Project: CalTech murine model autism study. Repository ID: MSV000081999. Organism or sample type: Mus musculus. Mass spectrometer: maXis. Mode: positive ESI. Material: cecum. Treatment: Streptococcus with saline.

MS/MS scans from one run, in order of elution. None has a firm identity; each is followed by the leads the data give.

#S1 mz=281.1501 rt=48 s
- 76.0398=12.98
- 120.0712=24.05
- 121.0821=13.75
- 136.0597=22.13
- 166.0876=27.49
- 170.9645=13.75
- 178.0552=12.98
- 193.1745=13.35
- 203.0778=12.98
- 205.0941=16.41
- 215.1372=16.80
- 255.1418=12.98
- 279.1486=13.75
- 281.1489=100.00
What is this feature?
Ion formula probably C14H21N2O4+. This spectrum alone may not be enough to confirm it.

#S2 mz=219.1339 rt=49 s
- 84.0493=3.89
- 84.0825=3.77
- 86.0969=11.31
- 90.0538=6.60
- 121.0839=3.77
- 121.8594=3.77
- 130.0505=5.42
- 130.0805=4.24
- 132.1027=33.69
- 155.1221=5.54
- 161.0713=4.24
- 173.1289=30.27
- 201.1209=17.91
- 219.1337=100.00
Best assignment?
Tentatively Serylleucine, CC(C)CC(NC(=O)C(N)CO)C(=O)O or a related isomer (C9H18N2O4, [M+H]+). Likely class: Carboxylic acids and derivatives. Estimated probability 0.58.
Possible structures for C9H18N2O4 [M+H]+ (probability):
- Serylleucine, CC(C)CC(NC(=O)C(N)CO)C(=O)O (0.22)
- CC(C)CC(NC(=O)C(O)CN)C(=O)O (0.09)
- other (0.69)
Assigned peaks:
- 86.0969: C5H12N+
- 130.0505: C5H8NO3+
- 132.1027: C6H14NO2+
- 173.1289: C8H17N2O2+
- 219.1337: precursor

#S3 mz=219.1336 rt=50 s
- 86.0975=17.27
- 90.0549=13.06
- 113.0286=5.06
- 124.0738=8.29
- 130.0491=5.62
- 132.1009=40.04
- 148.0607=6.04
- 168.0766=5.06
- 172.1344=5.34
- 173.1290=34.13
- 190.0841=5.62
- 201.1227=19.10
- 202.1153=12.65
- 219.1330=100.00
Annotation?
Ion C9H19N2O4+, likely [M+H]+ of C9H18N2O4; structure open.

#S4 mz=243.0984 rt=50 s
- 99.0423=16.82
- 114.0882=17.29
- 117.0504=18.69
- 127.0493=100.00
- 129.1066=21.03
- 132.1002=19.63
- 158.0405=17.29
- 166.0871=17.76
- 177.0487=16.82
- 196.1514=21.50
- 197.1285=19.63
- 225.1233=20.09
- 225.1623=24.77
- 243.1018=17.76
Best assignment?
Ion formula probably C10H15N2O5+. A better scan would help confirm this.

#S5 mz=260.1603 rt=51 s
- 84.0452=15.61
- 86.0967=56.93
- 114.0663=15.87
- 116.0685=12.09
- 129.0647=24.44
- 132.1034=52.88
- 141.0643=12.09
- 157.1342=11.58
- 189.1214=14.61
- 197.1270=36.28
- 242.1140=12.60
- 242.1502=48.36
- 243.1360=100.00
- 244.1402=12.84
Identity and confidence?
Ion C11H22N3O4+, likely [M+H]+ of C11H21N3O4; structure open.

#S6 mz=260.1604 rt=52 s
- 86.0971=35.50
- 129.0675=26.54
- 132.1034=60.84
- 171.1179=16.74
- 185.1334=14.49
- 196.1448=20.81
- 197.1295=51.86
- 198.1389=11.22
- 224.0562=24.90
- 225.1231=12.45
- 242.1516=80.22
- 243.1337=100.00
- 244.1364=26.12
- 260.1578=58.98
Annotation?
Neutral losses: NH3 to 243.1337, H2O + NH3 to 225.1231, CH2O2 + H2O to 196.1448. Small ions: 86.0971 C5H12N+. Often a marker: 86.0971 (leucine or isoleucine immonium); isomers are possible.

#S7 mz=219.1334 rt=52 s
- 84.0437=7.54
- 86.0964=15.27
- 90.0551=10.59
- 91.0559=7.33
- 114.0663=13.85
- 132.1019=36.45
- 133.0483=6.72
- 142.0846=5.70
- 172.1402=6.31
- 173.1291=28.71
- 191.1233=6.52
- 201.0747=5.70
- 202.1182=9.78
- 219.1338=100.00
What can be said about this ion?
Ion C9H19N2O4+, likely [M+H]+ of C9H18N2O4; structure open. Estimated probability 0.83.
Possible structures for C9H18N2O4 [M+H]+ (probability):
- Serylleucine, CC(C)CC(NC(=O)C(N)CO)C(=O)O (0.13)
- CC(C)CC(NC(=O)C(O)CN)C(=O)O (0.10)
- Ser-Ile, CCC(C)C(NC(=O)C(N)CO)C(=O)O (0.04)
- other (0.73)
Assigned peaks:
- 84.0437: C4H6NO+
- 86.0964: C5H12N+
- 90.0551: C3H8NO2+
- 132.1019: C6H14NO2+
- 173.1291: C8H17N2O2+
- 219.1338: precursor

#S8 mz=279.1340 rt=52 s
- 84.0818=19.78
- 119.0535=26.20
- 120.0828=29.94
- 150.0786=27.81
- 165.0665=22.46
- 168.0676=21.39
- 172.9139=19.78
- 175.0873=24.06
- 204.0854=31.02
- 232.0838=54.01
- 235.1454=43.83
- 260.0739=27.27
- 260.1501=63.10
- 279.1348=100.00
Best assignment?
Ion formula probably C14H19N2O4+. This spectrum alone may not be enough to confirm it.

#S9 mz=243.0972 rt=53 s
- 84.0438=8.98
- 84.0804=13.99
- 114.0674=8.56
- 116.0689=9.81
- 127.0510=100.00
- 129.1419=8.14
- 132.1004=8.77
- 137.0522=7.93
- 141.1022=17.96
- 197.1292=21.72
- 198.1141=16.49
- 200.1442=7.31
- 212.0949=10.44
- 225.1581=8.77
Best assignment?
Ion C10H15N2O5+, likely [M+H]+ of C10H14N2O5; structure open. A better scan would help confirm this. Estimated probability 0.77.
Possible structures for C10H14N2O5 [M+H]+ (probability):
- Thymidine, Cc1cn(C2CC(O)C(CO)O2)c(=O)[nH]c1=O (0.32)
- Cc1cn(CC2COC(CO)O2)c(=O)[nH]c1=O (0.05)
- Cc1cn(C2OCC(O)C2CO)c(=O)nc1O (0.04)
- Cc1cn(C2OCC(CO)C2O)c(=O)[nH]c1=O (0.03)
- Cc1cn(C2COC(CO)OC2)c(=O)[nH]c1=O (0.03)
- other (0.53)
Assigned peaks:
- 84.0438: C4H6NO+
- 84.0804: C5H10N+
- 127.0510: C5H7N2O2+
- 141.1022: C7H13N2O+

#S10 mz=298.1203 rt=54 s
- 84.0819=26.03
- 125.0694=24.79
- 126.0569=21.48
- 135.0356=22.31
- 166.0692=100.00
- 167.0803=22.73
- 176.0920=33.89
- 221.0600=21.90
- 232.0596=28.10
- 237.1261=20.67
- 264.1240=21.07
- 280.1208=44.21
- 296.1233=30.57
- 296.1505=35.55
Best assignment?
Unassigned.

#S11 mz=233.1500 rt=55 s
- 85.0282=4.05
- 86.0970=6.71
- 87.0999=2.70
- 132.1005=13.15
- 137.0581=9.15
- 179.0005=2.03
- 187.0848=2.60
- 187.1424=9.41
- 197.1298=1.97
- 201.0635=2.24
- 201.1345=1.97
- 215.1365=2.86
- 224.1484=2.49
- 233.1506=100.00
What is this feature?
Ion formula probably C10H21N2O4+. A better scan would help confirm this.

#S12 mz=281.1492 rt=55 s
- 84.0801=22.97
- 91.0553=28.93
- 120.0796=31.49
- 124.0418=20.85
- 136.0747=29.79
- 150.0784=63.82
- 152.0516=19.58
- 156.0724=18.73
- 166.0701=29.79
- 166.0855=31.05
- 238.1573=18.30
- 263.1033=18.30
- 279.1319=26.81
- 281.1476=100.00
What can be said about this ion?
Small ions: 84.0801 C5H10N+. Often a marker: 84.0801 (lysine or pipecolate immonium); isomers are possible.

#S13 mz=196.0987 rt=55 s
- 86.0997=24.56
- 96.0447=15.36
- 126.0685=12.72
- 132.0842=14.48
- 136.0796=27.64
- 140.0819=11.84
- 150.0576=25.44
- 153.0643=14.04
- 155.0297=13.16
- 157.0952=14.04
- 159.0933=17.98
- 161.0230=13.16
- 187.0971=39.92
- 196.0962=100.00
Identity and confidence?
Neutral losses: C2H6O to 150.0576. Small ions: 96.0447 C5H6NO+.

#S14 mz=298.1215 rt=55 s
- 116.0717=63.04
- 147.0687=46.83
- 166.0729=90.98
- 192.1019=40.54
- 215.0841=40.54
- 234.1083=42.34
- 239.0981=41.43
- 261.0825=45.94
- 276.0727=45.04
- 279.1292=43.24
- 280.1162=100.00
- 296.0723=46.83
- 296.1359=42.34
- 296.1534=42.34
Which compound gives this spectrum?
Unknown.

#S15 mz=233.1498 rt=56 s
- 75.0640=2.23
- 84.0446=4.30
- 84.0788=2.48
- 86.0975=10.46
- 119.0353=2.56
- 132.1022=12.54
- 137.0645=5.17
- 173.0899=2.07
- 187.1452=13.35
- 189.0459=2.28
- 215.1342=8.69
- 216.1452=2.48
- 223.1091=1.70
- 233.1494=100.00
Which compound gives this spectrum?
Ion C10H21N2O4+, likely [M+H]+ of C10H20N2O4; structure open.

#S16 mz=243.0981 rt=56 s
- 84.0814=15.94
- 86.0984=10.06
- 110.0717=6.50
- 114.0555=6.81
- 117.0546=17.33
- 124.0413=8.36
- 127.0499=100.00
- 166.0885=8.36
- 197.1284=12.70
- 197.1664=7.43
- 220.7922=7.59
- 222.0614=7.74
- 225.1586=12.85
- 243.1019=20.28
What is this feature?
Ion C10H15N2O5+, likely [M+H]+ of C10H14N2O5; structure open. Estimated probability 0.82.
Assigned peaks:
- 84.0814: C5H10N+
- 114.0555: C5H8NO2+
- 117.0546: C5H9O3+
- 127.0499: C5H7N2O2+

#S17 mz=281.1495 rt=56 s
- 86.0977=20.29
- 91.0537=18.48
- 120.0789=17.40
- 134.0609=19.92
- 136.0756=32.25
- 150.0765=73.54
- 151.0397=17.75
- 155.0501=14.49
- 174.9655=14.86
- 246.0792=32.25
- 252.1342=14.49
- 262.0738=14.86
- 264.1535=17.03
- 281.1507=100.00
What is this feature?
Small ions: 91.0537 C7H7+. Often a marker: 91.0537 (benzyl or tropylium); isomers are possible.

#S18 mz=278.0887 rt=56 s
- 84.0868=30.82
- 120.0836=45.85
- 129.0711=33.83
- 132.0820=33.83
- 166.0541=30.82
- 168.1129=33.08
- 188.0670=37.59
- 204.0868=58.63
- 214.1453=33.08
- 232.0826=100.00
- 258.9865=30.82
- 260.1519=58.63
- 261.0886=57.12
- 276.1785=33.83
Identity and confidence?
Neutral losses: CH2O2 to 232.0826. Small ions: 168.1129 C8H14N3O+.

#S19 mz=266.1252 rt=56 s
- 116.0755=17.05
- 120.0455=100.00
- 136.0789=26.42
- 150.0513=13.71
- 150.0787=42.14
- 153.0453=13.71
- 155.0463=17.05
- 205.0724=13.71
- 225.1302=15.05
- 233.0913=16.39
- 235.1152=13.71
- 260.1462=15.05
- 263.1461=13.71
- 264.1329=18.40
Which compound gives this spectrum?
No annotation.

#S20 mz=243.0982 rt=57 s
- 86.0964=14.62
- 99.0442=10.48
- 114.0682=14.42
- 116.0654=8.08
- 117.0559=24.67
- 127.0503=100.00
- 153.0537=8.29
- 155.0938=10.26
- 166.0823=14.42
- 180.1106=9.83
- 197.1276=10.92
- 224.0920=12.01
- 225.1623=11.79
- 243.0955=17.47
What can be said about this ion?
Ion C10H15N2O5+, likely [M+H]+ of C10H14N2O5; structure open. Estimated probability 0.79.
Possible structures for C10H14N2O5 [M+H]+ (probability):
- Thymidine, Cc1cn(C2CC(O)C(CO)O2)c(=O)[nH]c1=O (0.26)
- other (0.74)
Assigned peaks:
- 86.0964: C5H12N+
- 99.0442: C5H7O2+
- 127.0503: C5H7N2O2+
- 243.0955: precursor

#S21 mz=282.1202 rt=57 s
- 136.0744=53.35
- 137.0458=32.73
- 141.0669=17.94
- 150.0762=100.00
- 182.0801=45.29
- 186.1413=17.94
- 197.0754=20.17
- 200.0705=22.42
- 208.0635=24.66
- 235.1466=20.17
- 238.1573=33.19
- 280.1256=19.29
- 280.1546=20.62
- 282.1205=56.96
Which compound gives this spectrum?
Composition C11H16N5O4+; not identified further. A better scan would help confirm this.

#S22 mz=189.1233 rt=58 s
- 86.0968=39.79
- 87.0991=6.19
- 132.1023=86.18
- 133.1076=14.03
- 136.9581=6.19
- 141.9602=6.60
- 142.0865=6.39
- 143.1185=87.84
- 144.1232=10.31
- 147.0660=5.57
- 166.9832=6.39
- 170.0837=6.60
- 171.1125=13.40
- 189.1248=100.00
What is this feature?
Likely Gly-Leu, CC(C)CC(NC(=O)CN)C(=O)O or a close isomer (C8H16N2O3, [M+H]+). Likely class: Carboxylic acids and derivatives. A better scan would help confirm this. Estimated probability 0.76.
Possible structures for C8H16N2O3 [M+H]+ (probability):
- Gly-Leu, CC(C)CC(NC(=O)CN)C(=O)O (0.76)
- Gly-Ile, CCC(C)C(NC(=O)CN)C(=O)O (0.03)
- other (0.21)
Assigned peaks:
- 86.0968: C5H12N+
- 132.1023: C6H14NO2+
- 142.0865: C7H12NO2+
- 143.1185: C7H15N2O+
- 171.1125: C8H15N2O2+
- 189.1248: precursor

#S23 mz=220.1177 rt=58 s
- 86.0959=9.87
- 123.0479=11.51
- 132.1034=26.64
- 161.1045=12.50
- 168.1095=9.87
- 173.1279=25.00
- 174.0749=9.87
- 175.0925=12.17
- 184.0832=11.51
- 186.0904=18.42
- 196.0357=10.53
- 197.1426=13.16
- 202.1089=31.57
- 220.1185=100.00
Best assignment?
Ion formula probably C9H18NO5+.

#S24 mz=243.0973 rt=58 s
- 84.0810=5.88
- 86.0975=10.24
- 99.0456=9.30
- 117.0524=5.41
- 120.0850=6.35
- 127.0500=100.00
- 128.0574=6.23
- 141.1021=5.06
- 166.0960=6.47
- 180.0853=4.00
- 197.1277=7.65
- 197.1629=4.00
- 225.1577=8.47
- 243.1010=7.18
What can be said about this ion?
Ion C10H15N2O5+, likely [M+H]+ of C10H14N2O5; structure open. Estimated probability 0.83.
Possible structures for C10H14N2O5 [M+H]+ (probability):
- Thymidine, Cc1cn(C2CC(O)C(CO)O2)c(=O)[nH]c1=O (0.35)
- Cc1cn(CC2COC(CO)O2)c(=O)[nH]c1=O (0.06)
- Cc1cn(C2OCC(O)C2CO)c(=O)nc1O (0.04)
- Cc1cn(C2OCC(CO)C2O)c(=O)[nH]c1=O (0.03)
- Cc1cn(C2COC(CO)OC2)c(=O)[nH]c1=O (0.03)
- other (0.49)
Assigned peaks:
- 84.0810: C5H10N+
- 127.0500: C5H7N2O2+
- 141.1021: C7H13N2O+

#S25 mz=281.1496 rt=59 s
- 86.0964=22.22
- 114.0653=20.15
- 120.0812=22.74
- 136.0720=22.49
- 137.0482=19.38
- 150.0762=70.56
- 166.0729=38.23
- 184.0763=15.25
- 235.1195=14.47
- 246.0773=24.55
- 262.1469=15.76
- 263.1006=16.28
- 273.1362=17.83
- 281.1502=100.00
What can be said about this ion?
Ion formula probably C14H21N2O4+. A better scan would help confirm this.

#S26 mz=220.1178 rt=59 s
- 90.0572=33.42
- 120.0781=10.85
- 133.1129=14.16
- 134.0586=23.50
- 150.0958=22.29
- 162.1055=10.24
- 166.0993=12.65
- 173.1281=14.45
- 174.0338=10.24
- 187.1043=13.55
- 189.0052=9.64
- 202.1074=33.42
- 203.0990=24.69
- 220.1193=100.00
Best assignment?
Composition C9H18NO5+; not identified further.

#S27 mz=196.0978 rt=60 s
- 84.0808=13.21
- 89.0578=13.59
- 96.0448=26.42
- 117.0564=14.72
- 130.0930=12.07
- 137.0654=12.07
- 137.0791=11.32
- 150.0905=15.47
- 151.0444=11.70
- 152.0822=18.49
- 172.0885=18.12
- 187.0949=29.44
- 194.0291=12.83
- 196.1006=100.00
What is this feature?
Small ions: 96.0448 C5H6NO+, 84.0808 C5H10N+. Often a marker: 84.0808 (lysine or pipecolate immonium); isomers are possible.

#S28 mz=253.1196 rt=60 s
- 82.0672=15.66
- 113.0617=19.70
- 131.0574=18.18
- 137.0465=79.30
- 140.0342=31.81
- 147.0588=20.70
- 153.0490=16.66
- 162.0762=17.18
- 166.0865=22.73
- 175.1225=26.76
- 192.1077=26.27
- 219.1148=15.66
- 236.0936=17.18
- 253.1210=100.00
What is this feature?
Neutral losses: NH3 to 236.0936. Small ions: 140.0342 C6H6NO3+.

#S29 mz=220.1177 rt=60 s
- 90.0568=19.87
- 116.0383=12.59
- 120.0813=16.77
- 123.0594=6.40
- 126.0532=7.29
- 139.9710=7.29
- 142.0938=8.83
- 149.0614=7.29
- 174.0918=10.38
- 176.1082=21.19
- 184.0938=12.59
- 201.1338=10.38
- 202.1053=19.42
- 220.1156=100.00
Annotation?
Small ions: 120.0813 C8H10N+. Often a marker: 120.0813 (phenylalanine immonium); isomers are possible.
